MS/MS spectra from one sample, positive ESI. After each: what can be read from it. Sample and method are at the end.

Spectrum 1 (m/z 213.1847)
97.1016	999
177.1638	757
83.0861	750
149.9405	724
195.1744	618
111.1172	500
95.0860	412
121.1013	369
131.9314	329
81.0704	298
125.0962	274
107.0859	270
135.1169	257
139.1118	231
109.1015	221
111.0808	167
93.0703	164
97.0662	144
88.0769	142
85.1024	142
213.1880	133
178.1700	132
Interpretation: [M+H]+ of C13H24O2; a weak lead is delta-Tridecalactone, CCCCCCCCC1CCCC(=O)O1 or something close to it. Likely class: Lactones. Eluted at 5.3 min.
Peak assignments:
81.0704 C6H9+ (loss of C7H16O2)
83.0861 C6H11+ (loss of C7H14O2)
93.0703 C7H9+ (loss of C6H16O2)
95.0860 C7H11+ (loss of C6H14O2)
97.1016 C7H13+ (loss of C6H12O2)
107.0859 C8H11+ (loss of C5H14O2)
109.1015 C8H13+ (loss of C5H12O2)
111.0808 C7H11O+ (loss of C6H14O)
111.1172 C8H15+ (loss of C5H10O2)
125.0962 C8H13O+ (loss of C5H12O)
135.1169 C10H15+ (loss of C3H10O2)
139.1118 C9H15O+ (loss of C4H10O)
177.1638 C13H21+ (loss of 2 H2O)
195.1744 C13H23O+ (loss of H2O)
213.1880 C13H25O2+ precursor

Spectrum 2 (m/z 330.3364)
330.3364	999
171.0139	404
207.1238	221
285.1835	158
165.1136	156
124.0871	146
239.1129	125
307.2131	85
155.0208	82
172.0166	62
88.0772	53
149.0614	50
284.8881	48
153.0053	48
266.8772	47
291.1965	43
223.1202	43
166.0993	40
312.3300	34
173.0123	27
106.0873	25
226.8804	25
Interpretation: Tentative composition C20H44NO2+. A better scan would help confirm this. Eluted at 5.3 min.

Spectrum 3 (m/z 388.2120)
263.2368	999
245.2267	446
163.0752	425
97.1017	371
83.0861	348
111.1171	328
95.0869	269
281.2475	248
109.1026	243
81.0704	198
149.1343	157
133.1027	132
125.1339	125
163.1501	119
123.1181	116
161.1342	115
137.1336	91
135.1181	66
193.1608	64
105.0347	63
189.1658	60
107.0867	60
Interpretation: Ion formula C22H30NO5+; adduct and structure open. A better scan would help confirm this. Eluted at 5.3 min.

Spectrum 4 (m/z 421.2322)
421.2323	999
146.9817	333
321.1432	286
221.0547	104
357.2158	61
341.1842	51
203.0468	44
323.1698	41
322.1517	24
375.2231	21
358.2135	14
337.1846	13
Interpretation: Tentatively Tri(butoxyethyl)phosphate, CCCCOCCOP(=O)(OCCOCCCC)OCCOCCCC (C18H39O7P, [M+Na]+). Likely class: Organic phosphoric acids and derivatives. Eluted at 5.3 min.
Peak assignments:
146.9817 C2H5NaO4P+
221.0547 C6H15NaO5P+
321.1432 C12H27NaO6P+ (loss of C6H12O)
421.2323 C18H39NaO7P+ precursor
Ranked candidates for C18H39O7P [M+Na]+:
Tri(butoxyethyl)phosphate, CCCCOCCOP(=O)(OCCOCCCC)OCCOCCCC: 74%
not listed: 26%

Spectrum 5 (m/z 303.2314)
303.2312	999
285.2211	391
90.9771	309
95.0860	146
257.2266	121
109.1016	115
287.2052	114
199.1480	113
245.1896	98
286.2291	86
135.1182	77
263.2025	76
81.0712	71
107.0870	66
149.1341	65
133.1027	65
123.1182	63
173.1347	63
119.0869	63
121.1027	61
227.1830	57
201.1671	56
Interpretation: Ion formula C20H31O2+; adduct and structure open. Eluted at 5.4 min.

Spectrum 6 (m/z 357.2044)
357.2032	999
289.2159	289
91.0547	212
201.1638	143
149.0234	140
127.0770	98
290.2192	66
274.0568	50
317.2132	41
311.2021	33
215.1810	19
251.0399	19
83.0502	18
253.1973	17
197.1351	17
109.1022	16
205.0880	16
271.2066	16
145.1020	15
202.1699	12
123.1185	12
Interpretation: Low-mass fragments fit 145.1020 C11H13+, 109.1022 C8H13+, 91.0547 C7H7+. Ranked ion formulas (unconfirmed): C22H29O4+ (61% of fragment height). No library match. Eluted at 5.4 min.

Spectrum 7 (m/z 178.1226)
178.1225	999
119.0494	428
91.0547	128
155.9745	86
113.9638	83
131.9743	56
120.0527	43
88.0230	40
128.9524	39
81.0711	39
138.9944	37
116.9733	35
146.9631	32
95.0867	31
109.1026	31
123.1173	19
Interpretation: Ion formula C11H16NO+; adduct and structure open. A better scan would help confirm this. Eluted at 5.4 min.
Peak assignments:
91.0547 C7H7+ (loss of C4H9NO)
95.0867 C7H11+ (loss of C4H5NO)
119.0494 C8H7O+ (loss of C3H9N)
123.1173 C9H15+ (loss of C2HNO)
178.1225 C11H16NO+ precursor

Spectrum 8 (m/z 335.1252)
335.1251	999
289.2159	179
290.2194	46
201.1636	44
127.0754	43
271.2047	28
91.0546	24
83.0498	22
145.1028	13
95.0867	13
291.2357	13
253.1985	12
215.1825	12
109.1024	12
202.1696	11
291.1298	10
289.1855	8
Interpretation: Ion formula C19H20NaO4+; adduct and structure open. This ion alone may not settle the call. Eluted at 5.4 min.

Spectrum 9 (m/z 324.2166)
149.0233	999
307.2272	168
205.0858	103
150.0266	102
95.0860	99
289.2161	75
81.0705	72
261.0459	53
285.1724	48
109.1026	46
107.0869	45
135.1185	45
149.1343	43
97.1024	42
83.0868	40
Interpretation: Likely formula C18H26O4 ([M+NH4]+, ion C18H30NO4+). A better scan would help confirm this. Eluted at 5.4 min.
Peak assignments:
81.0705 C6H9+
95.0860 C7H11+
97.1024 C7H13+
149.0233 C8H5O3+ (loss of C10H25NO)

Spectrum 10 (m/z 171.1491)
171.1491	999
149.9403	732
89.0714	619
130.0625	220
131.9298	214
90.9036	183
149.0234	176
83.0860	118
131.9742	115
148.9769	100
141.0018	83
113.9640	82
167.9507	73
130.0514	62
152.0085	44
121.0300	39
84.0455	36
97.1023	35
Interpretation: Ion formula C9H19N2O+; adduct and structure open. A better scan would help confirm this. Some main peaks are unassigned, so the spectrum may be mixed. Eluted at 5.4 min.

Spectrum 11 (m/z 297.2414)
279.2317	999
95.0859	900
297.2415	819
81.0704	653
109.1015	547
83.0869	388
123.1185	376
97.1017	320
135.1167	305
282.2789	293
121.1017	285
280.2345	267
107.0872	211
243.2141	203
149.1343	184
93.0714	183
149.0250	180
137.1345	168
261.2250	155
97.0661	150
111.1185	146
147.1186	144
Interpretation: Ion formula C18H33O3+; adduct and structure open. A better scan would help confirm this. Eluted at 5.4 min.
Peak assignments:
81.0704 C6H9+
95.0859 C7H11+
97.1017 C7H13+
109.1015 C8H13+ (loss of C10H20O3)
121.1017 C9H13+ (loss of C9H20O3)
135.1167 C10H15+ (loss of C8H18O3)
279.2317 C18H31O2+ (loss of H2O)
297.2415 C18H33O3+ precursor

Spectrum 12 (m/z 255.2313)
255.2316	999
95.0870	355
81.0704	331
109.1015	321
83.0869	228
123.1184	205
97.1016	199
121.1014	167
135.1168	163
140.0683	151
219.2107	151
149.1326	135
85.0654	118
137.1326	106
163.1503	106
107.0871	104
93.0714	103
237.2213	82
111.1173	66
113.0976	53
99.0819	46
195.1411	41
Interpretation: Ion formula C16H31O2+; adduct and structure open. Eluted at 5.4 min.

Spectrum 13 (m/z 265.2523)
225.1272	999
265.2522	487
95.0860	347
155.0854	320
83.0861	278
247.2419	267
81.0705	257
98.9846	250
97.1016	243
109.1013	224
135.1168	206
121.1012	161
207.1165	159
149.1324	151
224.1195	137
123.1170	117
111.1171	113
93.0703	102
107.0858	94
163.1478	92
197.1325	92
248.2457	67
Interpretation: Ion formula C18H33O+; adduct and structure open. Eluted at 5.4 min.
Peak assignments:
81.0705 C6H9+ (loss of C12H24O)
83.0861 C6H11+ (loss of C12H22O)
93.0703 C7H9+ (loss of C11H24O)
95.0860 C7H11+ (loss of C11H22O)
97.1016 C7H13+ (loss of C11H20O)
107.0858 C8H11+ (loss of C10H22O)
109.1013 C8H13+ (loss of C10H20O)
111.1171 C8H15+ (loss of C10H18O)
121.1012 C9H13+ (loss of C9H20O)
123.1170 C9H15+ (loss of C9H18O)
135.1168 C10H15+ (loss of C8H18O)
149.1324 C11H17+ (loss of C7H16O)
163.1478 C12H19+ (loss of C6H14O)
247.2419 C18H31+ (loss of H2O)
265.2522 C18H33O+ precursor

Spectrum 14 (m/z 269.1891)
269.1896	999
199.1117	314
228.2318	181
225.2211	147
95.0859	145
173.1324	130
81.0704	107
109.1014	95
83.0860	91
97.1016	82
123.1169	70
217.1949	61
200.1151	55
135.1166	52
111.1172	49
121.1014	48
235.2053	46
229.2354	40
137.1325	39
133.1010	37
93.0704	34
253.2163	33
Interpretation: Tentative composition C19H25O+. A better scan would help confirm this. Eluted at 5.4 min.
Peak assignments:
81.0704 C6H9+ (loss of C13H16O)
83.0860 C6H11+ (loss of C13H14O)
93.0704 C7H9+ (loss of C12H16O)
95.0859 C7H11+ (loss of C12H14O)
97.1016 C7H13+ (loss of C12H12O)
109.1014 C8H13+ (loss of C11H12O)
111.1172 C8H15+ (loss of C11H10O)
121.1014 C9H13+ (loss of C10H12O)
123.1169 C9H15+ (loss of C10H10O)
133.1010 C10H13+ (loss of C9H12O)
135.1166 C10H15+ (loss of C9H10O)
137.1325 C10H17+ (loss of C9H8O)
173.1324 C13H17+ (loss of C6H8O)
199.1117 C14H15O+ (loss of C5H10)
269.1896 C19H25O+ precursor

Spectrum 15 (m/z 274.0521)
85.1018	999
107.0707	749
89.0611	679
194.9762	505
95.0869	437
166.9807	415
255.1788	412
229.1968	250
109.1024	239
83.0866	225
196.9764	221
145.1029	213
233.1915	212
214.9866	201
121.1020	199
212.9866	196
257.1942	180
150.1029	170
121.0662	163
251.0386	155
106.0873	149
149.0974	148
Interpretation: Low-mass fragments fit 107.0707 C4H11O3+. No confident formula. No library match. Eluted at 5.5 min.

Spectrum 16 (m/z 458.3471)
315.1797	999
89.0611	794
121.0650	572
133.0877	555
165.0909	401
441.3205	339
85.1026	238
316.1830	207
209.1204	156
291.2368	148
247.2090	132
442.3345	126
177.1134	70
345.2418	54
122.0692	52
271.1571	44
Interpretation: Tentative composition C25H48NO6+. This ion alone may not settle the call. Eluted at 5.5 min.
Peak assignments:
121.0650 C8H9O+
165.0909 C10H13O2+
209.1204 C15H15N+•
315.1797 C16H27O6+ (loss of C9H21N)
345.2418 C22H33O3+ (loss of C3H15NO3)
441.3205 C25H45O6+ (loss of NH3)

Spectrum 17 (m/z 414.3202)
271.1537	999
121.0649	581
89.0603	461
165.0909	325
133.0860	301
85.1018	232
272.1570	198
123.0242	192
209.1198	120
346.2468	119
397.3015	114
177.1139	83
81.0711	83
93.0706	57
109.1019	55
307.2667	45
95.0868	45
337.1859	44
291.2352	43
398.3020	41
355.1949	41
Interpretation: Likely formula C23H40O5 ([M+NH4]+, ion C23H44NO5+). Eluted at 5.5 min.
Peak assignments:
85.1018 C6H13+
93.0706 C7H9+
95.0868 C7H11+
109.1019 C8H13+
121.0649 C8H9O+
165.0909 C10H13O2+
271.1537 C14H23O5+ (loss of C9H21N)
Ranked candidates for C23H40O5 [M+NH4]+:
CCCCCCC(C)(C)c1ccc(OCCOCCOCCOCCO)cc1: 30%
not listed: 70%

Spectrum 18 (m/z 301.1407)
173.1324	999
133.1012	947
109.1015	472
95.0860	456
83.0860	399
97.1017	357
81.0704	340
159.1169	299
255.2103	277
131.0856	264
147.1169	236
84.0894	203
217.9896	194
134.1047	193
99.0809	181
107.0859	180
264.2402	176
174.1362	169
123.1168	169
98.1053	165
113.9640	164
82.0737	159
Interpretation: Low-mass fragments fit 173.1324 C13H17+, 159.1169 C12H15+, 147.1169 C11H15+, 133.1012 C10H13+, 131.0856 C10H11+, 123.1168 C9H15+, 109.1015 C8H13+, 107.0859 C8H11+, 99.0809 C6H11O+, 97.1017 C7H13+, 95.0860 C7H11+, 83.0860 C6H11+, 81.0704 C6H9+. No confident formula. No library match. Eluted at 5.5 min.

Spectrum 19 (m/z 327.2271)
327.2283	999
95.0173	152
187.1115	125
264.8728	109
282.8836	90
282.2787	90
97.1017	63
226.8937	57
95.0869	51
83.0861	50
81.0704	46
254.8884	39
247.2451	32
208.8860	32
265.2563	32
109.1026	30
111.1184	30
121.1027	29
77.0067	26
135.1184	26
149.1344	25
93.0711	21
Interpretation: Tentative composition C17H31N2O4+. This spectrum alone may not be enough to confirm it. Eluted at 5.5 min.

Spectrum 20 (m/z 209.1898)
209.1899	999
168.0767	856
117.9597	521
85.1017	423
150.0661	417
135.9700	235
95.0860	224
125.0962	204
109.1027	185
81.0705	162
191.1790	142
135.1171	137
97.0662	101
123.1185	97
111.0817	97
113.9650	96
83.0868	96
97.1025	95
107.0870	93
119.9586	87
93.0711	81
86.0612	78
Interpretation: Ion formula C14H25O+; adduct and structure open. This ion alone may not settle the call. Eluted at 5.5 min.

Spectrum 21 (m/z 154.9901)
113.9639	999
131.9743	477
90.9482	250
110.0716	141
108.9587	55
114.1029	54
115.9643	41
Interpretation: Reads as inorganic or metal-containing ion. Eluted at 5.5 min.

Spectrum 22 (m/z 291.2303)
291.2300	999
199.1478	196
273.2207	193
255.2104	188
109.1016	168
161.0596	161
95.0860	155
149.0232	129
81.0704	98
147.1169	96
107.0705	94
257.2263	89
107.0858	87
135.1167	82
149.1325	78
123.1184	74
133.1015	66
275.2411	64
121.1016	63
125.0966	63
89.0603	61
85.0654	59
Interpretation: Mass differences fit H2O to 273.2207, 2 H2O to 255.2104. Low-mass fragments fit 149.1325 C11H17+, 147.1169 C11H15+, 135.1167 C10H15+, 133.1015 C10H13+, 125.0966 C8H13O+, 109.1016 C8H13+, 107.0858 C8H11+, 95.0860 C7H11+, 89.0603 C4H9O2+, 85.0654 C5H9O+, 81.0704 C6H9+. No confident formula. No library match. Eluted at 5.5 min.

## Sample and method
Species: Homo sapiens
MS platform: Q Exactive
Preparation in this study: Swabs with prewashed 50% ethanol, data dependent MS/MS on a Q Exactive.
Sample metadata: material: skin or object surface swab; extract: 50% ethanol swab
Dataset: MS Group 4 Person 4.1 through 4.4
